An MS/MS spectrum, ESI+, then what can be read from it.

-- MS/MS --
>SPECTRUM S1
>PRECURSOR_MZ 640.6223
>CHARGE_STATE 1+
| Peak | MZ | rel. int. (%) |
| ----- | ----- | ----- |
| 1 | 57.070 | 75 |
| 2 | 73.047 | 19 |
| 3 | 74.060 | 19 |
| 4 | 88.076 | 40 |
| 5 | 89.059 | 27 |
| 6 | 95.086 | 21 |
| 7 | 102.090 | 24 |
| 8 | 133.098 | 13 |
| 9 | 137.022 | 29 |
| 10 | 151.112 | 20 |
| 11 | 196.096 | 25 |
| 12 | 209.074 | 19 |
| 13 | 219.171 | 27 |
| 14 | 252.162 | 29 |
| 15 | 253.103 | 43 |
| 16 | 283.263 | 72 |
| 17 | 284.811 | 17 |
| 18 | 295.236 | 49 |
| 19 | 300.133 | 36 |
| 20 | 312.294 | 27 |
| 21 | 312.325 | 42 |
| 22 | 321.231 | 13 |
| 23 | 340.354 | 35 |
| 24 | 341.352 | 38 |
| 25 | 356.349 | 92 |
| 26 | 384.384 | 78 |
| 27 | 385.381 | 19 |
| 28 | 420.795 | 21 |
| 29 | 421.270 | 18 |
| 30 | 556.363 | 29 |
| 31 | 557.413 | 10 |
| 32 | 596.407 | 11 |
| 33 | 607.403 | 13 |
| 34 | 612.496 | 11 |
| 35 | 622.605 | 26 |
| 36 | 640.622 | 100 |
Tentative composition C40H82NO4+. Retention 17.3 min.

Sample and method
Listed for the study as a whole: Tolypocladium inflatum, Tolypocladium geodes, Tolypocladium cylindrosporum, Tolypocladium tundrense
Acquired on: 6545 Q-TOF LC/MS
Preparation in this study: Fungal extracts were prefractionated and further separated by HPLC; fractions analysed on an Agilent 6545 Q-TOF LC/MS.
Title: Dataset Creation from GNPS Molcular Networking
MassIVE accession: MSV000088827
